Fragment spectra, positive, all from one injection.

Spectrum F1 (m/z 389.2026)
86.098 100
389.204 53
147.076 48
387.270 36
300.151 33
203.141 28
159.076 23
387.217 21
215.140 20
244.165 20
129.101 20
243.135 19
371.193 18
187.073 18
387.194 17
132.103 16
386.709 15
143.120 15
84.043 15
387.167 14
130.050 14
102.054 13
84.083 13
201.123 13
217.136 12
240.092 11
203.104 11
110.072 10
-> Ion formula probably C16H29N4O7+. RT 1.9 min.

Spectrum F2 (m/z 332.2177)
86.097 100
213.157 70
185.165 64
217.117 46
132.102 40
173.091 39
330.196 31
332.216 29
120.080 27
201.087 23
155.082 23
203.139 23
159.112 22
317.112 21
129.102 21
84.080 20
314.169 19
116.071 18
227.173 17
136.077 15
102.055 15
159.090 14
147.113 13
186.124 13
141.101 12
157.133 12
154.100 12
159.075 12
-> Ion C15H30N3O5+, likely [M+H]+ of C15H29N3O5; structure open. RT 1.9 min.
Peaks: 84.080: C5H10N+; 86.097: C5H12N+; 102.055: C4H8NO2+; 116.071: C5H10NO2+; 120.080: C8H10N+; 129.102: C6H13N2O+; 132.102: C6H14NO2+; 147.113: C6H15N2O2+; 155.082: C7H11N2O2+; 157.133: C8H17N2O+; 159.112: C7H15N2O2+; 173.091: C7H13N2O3+; 185.165: C10H21N2O+; 186.124: C8H16N3O2+; 201.087: C8H13N2O4+; 203.139: C9H19N2O3+; 217.117: C9H17N2O4+; 332.216: C15H30N3O5+ precursor

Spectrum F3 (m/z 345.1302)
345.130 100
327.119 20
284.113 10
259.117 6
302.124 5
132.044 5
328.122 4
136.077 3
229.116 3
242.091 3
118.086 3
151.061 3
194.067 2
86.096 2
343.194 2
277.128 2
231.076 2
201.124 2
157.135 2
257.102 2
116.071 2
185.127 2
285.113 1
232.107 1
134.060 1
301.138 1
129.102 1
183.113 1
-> Mass differences fit H2O to 327.119, HNCO to 302.124. Small ions: 118.086 C5H12NO2+, 86.096 C5H12N+. Ranked ion formulas (unconfirmed): C14H21N2O8+ 0.14. RT 1.9 min.

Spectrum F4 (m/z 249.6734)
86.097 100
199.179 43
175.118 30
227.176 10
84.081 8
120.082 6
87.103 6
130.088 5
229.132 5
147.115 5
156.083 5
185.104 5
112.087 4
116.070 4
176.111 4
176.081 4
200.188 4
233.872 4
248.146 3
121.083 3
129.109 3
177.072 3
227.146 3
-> Not annotated. RT 1.9 min.

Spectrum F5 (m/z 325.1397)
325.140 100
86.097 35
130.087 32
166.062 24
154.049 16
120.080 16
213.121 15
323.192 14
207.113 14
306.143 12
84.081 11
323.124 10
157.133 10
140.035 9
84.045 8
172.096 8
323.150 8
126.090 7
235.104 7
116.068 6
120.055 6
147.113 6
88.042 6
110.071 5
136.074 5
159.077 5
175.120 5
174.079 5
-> Small ions: 147.113 C6H15N2O2+, 140.035 C6H6NO3+, 130.087 C6H12NO2+, 110.071 C5H8N3+, 84.081 C5H10N+, 84.045 C4H6NO+. Commonly read as 110.071 (histidine immonium), 84.081 (lysine or pipecolate immonium), 84.045 (glutamate or glutamine fragment), though other structures fit. RT 1.9 min.

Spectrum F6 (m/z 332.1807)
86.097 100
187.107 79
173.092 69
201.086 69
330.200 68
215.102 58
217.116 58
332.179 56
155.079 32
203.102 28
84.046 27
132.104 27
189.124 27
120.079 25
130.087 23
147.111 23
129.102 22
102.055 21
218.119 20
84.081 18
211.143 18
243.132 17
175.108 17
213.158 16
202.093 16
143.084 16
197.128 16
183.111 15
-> Mass differences fit C8H13NO5 to 129.102. Small ions: 173.092 C7H13N2O3+, 102.055 C4H8NO2+, 84.081 C5H10N+. Commonly read as 84.081 (lysine or pipecolate immonium), though other structures fit. RT 1.9 min.

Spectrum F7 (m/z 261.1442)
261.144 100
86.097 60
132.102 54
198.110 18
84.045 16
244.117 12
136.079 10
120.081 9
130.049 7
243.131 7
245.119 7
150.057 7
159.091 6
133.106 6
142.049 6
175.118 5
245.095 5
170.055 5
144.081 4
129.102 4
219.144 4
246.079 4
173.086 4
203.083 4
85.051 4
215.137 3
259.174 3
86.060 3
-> Tentatively gamma-Glutamylleucine, CC(C)CC(NC(=O)CCC(N)C(=O)O)C(=O)O or a related isomer (C11H20N2O5, [M+H]+). RT 1.9 min.
Peaks: 84.045: C4H6NO+; 86.060: C4H8NO+; 86.097: C5H12N+; 120.081: C8H10N+; 129.102: C6H13N2O+; 132.102: C6H14NO2+; 142.049: C6H8NO3+; 144.081: C10H10N+; 159.091: C10H11N2+; 244.117: C11H18NO5+; 261.144: C11H21N2O5+ precursor
Candidates for C11H20N2O5 [M+H]+, with the chance of each: gamma-Glutamylleucine, CC(C)CC(NC(=O)CCC(N)C(=O)O)C(=O)O 42%; gamma-Glu-Ile, CCC(C)C(NC(=O)CCC(N)C(=O)O)C(=O)O 22%; 2-[[(4S)-4-amino-4-carboxybutanoyl]amino]hexanoic acid, CCCCC(NC(=O)CCC(N)C(=O)O)C(=O)O 7%; none of these 29%

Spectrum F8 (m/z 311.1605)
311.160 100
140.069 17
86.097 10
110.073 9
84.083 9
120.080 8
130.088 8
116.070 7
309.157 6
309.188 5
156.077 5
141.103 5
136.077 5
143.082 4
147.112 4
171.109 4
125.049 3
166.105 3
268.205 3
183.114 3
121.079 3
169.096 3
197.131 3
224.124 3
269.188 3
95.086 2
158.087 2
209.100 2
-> Ion formula probably C15H23N2O5+. This scan alone may not settle the call. RT 1.9 min.

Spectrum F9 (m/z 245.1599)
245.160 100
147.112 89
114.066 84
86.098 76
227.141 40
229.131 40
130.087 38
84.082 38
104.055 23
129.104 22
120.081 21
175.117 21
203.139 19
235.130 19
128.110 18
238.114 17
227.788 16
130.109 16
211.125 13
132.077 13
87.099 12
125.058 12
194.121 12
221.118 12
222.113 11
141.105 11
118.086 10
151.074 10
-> Ion formula probably C10H21N4O3+. This scan alone may not settle the call. RT 2.0 min.

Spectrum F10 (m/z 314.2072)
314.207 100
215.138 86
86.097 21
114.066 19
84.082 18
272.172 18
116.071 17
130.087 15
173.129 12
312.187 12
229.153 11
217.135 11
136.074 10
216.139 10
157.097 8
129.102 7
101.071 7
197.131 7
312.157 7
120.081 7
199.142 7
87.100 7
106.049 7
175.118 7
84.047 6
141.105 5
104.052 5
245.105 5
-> Ion C15H28N3O4+, likely [M+H]+ of C15H27N3O4; structure open. RT 2.0 min.
Peaks: 101.071: C4H9N2O+; 106.049: C3H8NO3+; 114.066: C4H8N3O+; 116.071: C5H10NO2+; 120.081: C8H10N+; 129.102: C6H13N2O+; 157.097: C7H13N2O2+; 173.129: C8H17N2O2+; 215.138: C10H19N2O3+; 314.207: C15H28N3O4+ precursor

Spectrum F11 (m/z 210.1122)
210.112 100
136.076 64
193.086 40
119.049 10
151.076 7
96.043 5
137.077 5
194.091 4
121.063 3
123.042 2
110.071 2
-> Likely Tyrosine ethyl ester, CCOC(=O)C(N)Cc1ccc(O)cc1 (C11H15NO3, [M+H]+). Likely class: Carboxylic acids and derivatives. This scan alone may not settle the call. RT 2.0 min.
Peaks: 96.043: C5H6NO+; 119.049: C8H7O+; 136.076: C8H10NO+ tyrosine immonium; 193.086: C11H13O3+; 210.112: C11H16NO3+ precursor
Candidates for C11H15NO3 [M+H]+, with the chance of each: Tyrosine ethyl ester, CCOC(=O)C(N)Cc1ccc(O)cc1 73%; none of these 27%

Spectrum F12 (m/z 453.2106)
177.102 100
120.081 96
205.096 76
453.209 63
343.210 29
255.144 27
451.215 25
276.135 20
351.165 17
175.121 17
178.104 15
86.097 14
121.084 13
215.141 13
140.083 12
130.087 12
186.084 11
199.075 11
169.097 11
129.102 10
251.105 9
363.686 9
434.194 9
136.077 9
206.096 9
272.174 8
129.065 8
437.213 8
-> Small ions: 130.087 C6H12NO2+, 129.102 C6H13N2O+, 120.081 C8H10N+. Commonly read as 120.081 (phenylalanine immonium), though other structures fit. Ranked ion formulas (unconfirmed): C22H28F3N4O3+ 0.10. RT 2.0 min.

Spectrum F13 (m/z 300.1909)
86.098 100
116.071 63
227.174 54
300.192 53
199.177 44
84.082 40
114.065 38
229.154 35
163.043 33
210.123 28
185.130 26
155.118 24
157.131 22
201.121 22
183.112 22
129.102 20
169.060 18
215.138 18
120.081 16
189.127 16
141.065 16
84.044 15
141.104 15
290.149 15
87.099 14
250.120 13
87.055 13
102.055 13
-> Ion formula C14H26N3O4+; adduct and structure open. This scan alone may not settle the call. RT 2.1 min.

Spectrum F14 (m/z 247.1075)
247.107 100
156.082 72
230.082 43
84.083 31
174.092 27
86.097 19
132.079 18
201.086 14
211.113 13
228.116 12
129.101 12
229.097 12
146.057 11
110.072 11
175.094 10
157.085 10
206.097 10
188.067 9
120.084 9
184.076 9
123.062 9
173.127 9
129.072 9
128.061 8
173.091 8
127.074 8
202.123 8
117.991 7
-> Ion formula C13H15N2O3+; adduct and structure open. RT 2.1 min.

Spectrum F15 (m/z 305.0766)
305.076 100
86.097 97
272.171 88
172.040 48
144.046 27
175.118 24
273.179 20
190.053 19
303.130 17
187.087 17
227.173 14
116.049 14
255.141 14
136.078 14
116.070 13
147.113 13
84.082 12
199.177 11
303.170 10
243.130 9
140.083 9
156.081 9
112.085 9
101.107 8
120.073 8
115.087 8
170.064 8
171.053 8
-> Ion formula probably C14H13N2O6+. This scan alone may not settle the call. RT 2.1 min.

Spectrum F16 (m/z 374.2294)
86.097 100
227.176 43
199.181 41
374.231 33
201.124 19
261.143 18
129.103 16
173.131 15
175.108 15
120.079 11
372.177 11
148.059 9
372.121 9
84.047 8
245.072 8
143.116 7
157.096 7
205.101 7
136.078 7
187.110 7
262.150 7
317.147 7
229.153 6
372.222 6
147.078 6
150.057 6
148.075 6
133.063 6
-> Ion formula probably C17H32N3O6+. This scan alone may not settle the call. RT 2.1 min.
Peaks: 129.103: C6H13N2O+; 148.075: C9H10NO+; 175.108: C7H15N2O3+; 199.181: C11H23N2O+; 201.124: C9H17N2O3+; 205.101: C16H13+; 227.176: C12H23N2O2+; 261.143: C11H21N2O5+; 374.231: C17H32N3O6+ precursor
Candidates for C17H31N3O6 [M+H]+, with the chance of each: Leu-Leu-Glu, CC(C)CC(N)C(=O)NC(CC(C)C)C(=O)NC(CCC(=O)O)C(=O)O 13%; Ile-Leu-Glu, CCC(C)C(N)C(=O)NC(CC(C)C)C(=O)NC(CCC(=O)O)C(=O)O 3%; none of these 84%

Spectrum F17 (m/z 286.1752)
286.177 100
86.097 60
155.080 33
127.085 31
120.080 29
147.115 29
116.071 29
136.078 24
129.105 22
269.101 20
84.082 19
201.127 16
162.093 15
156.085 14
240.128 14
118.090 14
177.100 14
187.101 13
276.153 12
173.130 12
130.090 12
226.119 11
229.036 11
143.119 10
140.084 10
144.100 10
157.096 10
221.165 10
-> Ion C13H24N3O4+, likely [M+H]+ of C13H23N3O4; structure open. RT 2.1 min.

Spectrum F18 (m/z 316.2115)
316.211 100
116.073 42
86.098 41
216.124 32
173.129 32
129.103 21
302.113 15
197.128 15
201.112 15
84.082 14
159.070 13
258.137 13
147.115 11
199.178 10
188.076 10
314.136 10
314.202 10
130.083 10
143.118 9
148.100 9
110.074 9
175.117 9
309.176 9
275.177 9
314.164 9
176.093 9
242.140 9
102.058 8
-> Ion formula probably C16H30NO5+. This scan alone may not settle the call. RT 2.1 min.

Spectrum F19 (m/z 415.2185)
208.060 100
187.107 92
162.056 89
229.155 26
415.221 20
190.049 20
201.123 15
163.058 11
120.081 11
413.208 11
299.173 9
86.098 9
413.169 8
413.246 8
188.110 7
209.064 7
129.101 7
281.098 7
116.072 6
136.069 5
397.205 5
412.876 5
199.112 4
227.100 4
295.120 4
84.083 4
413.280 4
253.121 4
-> Ion C18H31N4O7+, likely [M+H]+ of C18H30N4O7; structure open. Likely class: Polypeptides. This scan alone may not settle the call. RT 2.1 min.
Peaks: 120.081: C8H10N+; 129.101: C6H13N2O+; 162.056: C9H8NO2+; 187.107: C8H15N2O3+; 190.049: C8H6N4O2+•; 199.112: C14H15O+; 201.123: C9H17N2O3+; 208.060: C10H10NO4+; 229.155: C11H21N2O3+; 415.221: C18H31N4O7+ precursor
Candidates for C18H30N4O7 [M+H]+, with the chance of each: CC(C)CC(NC(=O)C(CCC(=O)O)NC(=O)CNC(=O)C1CCCN1)C(=O)O (in silico) 6%; CCC(C)C(NC(=O)C(CCC(=O)O)NC(=O)CNC(=O)C1CCCN1)C(=O)O (in silico) 5%; none of these 89%

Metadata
Sample origin: Mus musculus
Acquired on: maXis
Preparation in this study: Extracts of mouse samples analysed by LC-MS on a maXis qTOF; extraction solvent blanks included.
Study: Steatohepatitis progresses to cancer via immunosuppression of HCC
Keywords: HCC, NAFLD, NASH
